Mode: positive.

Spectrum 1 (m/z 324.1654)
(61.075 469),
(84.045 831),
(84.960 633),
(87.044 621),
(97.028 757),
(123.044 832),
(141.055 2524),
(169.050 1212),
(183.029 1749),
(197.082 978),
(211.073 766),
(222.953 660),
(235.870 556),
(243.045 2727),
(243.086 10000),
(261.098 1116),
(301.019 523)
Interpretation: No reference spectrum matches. Formula: undetermined. Small ions: 141.055 C7H9O3+, 87.044 C4H7O2+, 84.045 C4H6NO+. Retention time: 0.5 min.

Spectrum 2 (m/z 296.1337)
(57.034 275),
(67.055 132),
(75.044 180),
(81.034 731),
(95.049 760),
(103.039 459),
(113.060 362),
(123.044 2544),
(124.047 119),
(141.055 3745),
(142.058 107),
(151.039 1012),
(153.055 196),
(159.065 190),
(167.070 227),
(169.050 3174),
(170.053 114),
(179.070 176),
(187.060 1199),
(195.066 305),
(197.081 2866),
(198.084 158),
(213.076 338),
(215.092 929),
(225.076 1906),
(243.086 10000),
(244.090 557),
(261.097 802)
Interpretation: Tentatively the lipid MG 8:2;O4 (C11H18O8, [M+NH4]+). Retention time: 0.5 min.
Assigned peaks: 81.034 C5H5O+ | 95.049 C6H7O+ | 103.039 C4H7O3+ | 123.044 C7H7O2+ | 141.055 C7H9O3+ | 151.039 C8H7O3+ | 169.050 C8H9O4+ | 187.060 C8H11O5+ | 197.081 C10H13O4+ (CH9NO4 lost) | 215.092 C10H15O5+ (CH7NO3 lost) | 225.076 C11H13O5+ (H9NO3 lost) | 243.086 C11H15O6+ (2 H2O + NH3 lost) | 261.097 C11H17O7+ (H2O + NH3 lost)

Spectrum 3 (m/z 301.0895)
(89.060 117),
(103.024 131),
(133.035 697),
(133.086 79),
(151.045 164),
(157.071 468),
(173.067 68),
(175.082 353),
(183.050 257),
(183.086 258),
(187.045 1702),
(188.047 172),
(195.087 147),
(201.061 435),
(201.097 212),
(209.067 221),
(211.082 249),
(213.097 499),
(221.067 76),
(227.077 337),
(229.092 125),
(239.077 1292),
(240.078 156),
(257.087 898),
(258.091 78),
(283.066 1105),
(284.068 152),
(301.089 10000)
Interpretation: Ion formula C11H18NaO8+; adduct and structure open. A better scan would help confirm this. Retention time: 0.5 min.
Assigned peaks: 89.060 C4H9O2+ | 133.086 C6H13O3+ | 183.050 C5H11O7+ | 183.086 C6H15O6+ | 187.045 C4H11O8+ | 195.087 C7H15O6+ | 201.061 C5H13O8+ | 211.082 C7H15O7+ (C4H3NaO lost) | 213.097 C7H17O7+ (C4HNaO lost) | 227.077 C7H15O8+ (C4H3Na lost) | 229.092 C7H17O8+ (C4HNa lost) | 239.077 C8H15O8+ (C3H3Na lost) | 301.089 precursor

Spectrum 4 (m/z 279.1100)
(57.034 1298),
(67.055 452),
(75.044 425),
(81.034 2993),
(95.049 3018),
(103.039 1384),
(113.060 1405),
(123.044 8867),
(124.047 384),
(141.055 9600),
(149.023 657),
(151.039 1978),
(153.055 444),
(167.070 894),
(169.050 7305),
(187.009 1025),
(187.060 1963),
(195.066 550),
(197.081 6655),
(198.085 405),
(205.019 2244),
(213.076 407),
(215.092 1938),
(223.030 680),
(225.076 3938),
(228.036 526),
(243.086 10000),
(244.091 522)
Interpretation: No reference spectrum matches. Formula: undetermined. Small ions: 103.039 C4H7O3+, 57.034 C3H5O+. Retention time: 0.5 min.

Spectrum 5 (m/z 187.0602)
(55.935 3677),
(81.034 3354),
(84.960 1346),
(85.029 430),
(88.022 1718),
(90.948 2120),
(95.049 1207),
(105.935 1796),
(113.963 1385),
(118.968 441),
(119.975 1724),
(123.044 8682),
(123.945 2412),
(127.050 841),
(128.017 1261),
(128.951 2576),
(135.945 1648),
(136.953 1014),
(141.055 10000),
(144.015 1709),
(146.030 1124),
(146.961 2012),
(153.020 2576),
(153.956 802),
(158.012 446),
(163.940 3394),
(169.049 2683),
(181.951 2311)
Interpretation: Likely formula C8H10O5 ([M+H]+, ion C8H11O5+). Some main peaks are unassigned, so the spectrum may be mixed. Retention time: 0.5 min.

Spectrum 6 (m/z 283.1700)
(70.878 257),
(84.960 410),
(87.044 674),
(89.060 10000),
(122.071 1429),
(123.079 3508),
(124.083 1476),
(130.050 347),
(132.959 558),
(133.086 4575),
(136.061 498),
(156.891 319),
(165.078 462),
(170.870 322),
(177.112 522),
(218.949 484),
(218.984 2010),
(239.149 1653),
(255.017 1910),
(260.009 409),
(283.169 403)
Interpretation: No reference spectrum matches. Formula: undetermined. Small ions: 89.060 C4H9O2+, 87.044 C4H7O2+. Retention time: 0.6 min.

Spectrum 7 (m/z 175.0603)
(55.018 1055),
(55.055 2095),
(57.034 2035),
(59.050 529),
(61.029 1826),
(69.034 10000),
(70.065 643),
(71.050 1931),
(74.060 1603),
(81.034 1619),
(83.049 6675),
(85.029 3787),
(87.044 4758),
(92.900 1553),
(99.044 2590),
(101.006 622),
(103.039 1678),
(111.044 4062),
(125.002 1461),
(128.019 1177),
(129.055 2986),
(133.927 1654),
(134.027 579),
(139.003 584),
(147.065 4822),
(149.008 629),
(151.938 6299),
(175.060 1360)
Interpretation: Likely formula C7H10O5 ([M+H]+, ion C7H11O5+). Retention time: 0.6 min.
Chance of each structure: O=COC1COC2C(O)COC12 as [M+H]+ (0.41) | [2-(3,4-dihydroxyoxolan-2-yl)-2-hydroxyethyl] formate, O=COCC(O)C1OCC(O)C1O as [M+H-H2O]+ (0.06) | 3,5,10,11-tetraoxatricyclo[6.2.1.02,6]undecan-7-ol, OC1C2COC(O2)C2OCOC12 as [M+H]+ (0.06) | something else (0.47)
Assigned peaks: 55.018 C3H3O+ | 55.055 C4H7+ | 57.034 C3H5O+ | 59.050 C3H7O+ | 61.029 C2H5O2+ | 69.034 C4H5O+ | 71.050 C4H7O+ | 81.034 C5H5O+ (C2H6O4 lost) | 83.049 C5H7O+ (C2H4O4 lost) | 85.029 C4H5O2+ (C3H6O3 lost) | 87.044 C4H7O2+ (C3H4O3 lost) | 99.044 C5H7O2+ (C2H4O3 lost) | 103.039 C4H7O3+ (C3H4O2 lost) | 111.044 C6H7O2+ (CH2O2 + H2O lost) | 129.055 C6H9O3+ (CH2O2 lost) | 147.065 C6H11O4+ (CO lost) | 175.060 precursor

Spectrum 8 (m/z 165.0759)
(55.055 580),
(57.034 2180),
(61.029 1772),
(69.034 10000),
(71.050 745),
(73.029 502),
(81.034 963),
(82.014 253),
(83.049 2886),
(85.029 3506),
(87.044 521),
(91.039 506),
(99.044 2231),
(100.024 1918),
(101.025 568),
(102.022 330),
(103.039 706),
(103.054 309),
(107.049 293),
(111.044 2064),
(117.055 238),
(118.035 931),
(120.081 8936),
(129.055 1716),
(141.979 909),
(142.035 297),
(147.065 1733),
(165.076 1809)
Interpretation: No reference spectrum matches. Formula: undetermined. Neutral losses: H2O to 147.065, 2 H2O to 129.055, 3 H2O to 111.044. Small ions: 103.039 C4H7O3+, 91.039 C3H7O3+, 87.044 C4H7O2+, 73.029 C3H5O2+, 71.050 C4H7O+, 61.029 C2H5O2+, 57.034 C3H5O+, 55.055 C4H7+. Retention time: 0.6 min.

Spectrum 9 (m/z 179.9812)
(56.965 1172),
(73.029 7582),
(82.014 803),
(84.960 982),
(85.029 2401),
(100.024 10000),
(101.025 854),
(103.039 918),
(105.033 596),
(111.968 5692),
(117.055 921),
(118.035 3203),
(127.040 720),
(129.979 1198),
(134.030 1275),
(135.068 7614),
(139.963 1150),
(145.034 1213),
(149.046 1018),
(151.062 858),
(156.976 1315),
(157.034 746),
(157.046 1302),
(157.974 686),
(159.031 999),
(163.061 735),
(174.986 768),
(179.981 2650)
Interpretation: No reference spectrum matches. Formula: undetermined. Neutral losses: SO3 to 100.024. Retention time: 0.6 min.

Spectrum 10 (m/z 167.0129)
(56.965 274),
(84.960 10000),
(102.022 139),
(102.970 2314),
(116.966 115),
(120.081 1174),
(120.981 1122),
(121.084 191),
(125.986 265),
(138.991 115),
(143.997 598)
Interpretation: Likely inorganic or metal-containing ion. Retention time: 0.6 min.

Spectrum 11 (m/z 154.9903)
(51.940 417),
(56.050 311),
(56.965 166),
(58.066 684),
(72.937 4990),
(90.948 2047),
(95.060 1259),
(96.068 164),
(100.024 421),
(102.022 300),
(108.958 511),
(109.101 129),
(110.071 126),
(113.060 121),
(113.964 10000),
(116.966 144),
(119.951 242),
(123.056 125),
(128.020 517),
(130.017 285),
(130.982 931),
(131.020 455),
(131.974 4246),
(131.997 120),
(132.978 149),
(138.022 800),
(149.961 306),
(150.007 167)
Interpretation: Likely inorganic or metal-containing ion. Retention time: 0.6 min.

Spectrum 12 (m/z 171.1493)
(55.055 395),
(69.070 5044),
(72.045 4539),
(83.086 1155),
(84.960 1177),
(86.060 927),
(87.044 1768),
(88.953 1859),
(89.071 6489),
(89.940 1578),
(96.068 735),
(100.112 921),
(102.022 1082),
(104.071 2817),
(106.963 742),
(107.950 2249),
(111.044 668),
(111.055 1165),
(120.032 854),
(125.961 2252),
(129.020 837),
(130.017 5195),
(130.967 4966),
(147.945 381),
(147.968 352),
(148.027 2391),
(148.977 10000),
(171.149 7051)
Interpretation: Ion formula probably C9H19N2O+. Some main peaks are unassigned, so the spectrum may be mixed. Retention time: 0.6 min.

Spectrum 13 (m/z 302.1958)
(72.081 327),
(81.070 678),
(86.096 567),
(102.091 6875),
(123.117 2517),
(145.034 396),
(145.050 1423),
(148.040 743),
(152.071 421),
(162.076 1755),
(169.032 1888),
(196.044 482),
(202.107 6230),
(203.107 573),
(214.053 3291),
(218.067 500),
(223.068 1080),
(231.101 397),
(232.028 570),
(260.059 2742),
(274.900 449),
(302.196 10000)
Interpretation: Tentatively CC1(C)CC(O)CC(C)(C)N1CCOC(=O)CCC(=O)O (C15H27NO5, [M+H]+). Retention time: 0.6 min.
Chance of each structure for C15H27NO5 [M+H]+: CC1(C)CC(O)CC(C)(C)N1CCOC(=O)CCC(=O)O (0.55) | CC1(C)CC(OC(=O)CCC(=O)O)CC(C)(C)N1CCO (0.05) | something else (0.40)
Assigned peaks: 72.081 C4H10N+ | 81.070 C6H9+ | 86.096 C5H12N+ | 102.091 C5H12NO+ | 123.117 C9H15+ | 145.050 C6H9O4+ | 148.040 C8H6NO2+ | 152.071 C8H10NO2+ | 162.076 C6H12NO4+ | 202.107 C9H16NO4+ | 203.107 C13H15O2+ (C2H13NO3 lost) | 302.196 precursor

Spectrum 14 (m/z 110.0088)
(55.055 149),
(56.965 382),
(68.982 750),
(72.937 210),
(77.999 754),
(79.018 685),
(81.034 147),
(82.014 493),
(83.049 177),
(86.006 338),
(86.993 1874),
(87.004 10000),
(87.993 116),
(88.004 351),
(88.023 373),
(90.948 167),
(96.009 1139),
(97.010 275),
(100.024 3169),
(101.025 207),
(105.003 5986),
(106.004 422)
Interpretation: Reads as magnesium adduct ion (MgC3H4NO2+). Retention time: 0.6 min.

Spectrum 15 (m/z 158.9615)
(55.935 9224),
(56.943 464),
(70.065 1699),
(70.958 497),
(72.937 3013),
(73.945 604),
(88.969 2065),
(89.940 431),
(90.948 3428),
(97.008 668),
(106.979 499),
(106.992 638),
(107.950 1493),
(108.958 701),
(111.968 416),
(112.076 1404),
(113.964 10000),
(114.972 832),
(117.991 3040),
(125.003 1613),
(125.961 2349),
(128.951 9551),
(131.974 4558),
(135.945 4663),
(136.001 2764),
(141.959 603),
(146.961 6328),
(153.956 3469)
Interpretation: Likely inorganic or metal-containing ion. Retention time: 0.6 min.

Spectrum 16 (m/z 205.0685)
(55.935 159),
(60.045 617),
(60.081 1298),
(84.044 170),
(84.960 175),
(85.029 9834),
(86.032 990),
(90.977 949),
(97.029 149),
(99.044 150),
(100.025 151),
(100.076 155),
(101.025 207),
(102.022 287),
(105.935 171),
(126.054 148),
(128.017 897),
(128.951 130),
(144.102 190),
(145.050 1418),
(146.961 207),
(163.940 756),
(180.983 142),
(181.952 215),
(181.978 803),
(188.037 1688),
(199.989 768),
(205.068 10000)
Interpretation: [M+Na]+ of C6H14O6; probably Mannitol, OCC(O)C(O)C(O)C(O)CO or a near isomer. Retention time: 0.6 min.
Chance of each structure for C6H14O6 [M+Na]+: Mannitol, OCC(O)C(O)C(O)C(O)CO (0.76) | something else (0.24)
Assigned peaks: 85.029 C4H5O2+ | 145.050 C6H9O4+ (H5NaO2 lost) | 205.068 precursor

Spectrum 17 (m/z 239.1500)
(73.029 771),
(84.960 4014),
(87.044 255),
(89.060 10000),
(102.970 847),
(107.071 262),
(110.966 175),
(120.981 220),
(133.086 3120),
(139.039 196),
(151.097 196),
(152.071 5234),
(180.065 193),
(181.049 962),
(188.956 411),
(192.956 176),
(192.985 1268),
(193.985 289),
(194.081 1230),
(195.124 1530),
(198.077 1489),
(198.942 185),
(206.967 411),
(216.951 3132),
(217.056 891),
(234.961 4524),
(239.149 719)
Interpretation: Ion formula C10H23O6+; adduct and structure open. May be an in-source fragment. Some main peaks are unassigned, so the spectrum may be mixed. Retention time: 0.6 min.

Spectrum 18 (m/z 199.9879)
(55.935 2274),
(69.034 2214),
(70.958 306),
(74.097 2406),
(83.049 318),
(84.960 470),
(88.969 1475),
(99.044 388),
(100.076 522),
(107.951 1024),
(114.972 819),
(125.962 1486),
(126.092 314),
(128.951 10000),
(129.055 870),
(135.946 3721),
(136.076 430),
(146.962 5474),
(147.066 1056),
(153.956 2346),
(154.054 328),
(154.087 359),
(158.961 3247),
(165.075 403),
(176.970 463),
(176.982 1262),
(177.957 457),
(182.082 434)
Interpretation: Likely inorganic or metal-containing ion. Retention time: 0.6 min.

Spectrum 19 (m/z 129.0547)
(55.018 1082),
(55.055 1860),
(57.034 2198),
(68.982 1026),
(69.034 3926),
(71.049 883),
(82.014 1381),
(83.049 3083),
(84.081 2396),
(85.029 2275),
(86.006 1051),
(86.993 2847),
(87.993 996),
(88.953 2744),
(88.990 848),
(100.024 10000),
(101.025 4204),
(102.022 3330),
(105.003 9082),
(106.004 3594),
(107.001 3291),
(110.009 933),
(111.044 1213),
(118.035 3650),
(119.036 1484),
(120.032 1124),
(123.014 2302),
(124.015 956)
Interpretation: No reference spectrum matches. Formula: undetermined. Neutral losses: H2O to 111.044, CH2O2 to 83.049, C2H4O2 to 69.034, C2H2O3 to 55.055. Small ions: 85.029 C4H5O2+, 57.034 C3H5O+, 55.055 C4H7+, 55.018 C3H3O+. Retention time: 0.6 min.

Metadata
Source given for the study: environmental samples
Mass spectrometer: Q Exactive
Preparation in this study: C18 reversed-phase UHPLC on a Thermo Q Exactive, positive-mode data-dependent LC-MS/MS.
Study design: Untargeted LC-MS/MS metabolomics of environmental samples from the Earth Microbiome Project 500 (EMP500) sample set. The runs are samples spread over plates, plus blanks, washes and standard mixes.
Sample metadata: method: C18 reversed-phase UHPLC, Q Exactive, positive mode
Project: EMP 500 Metabolomics
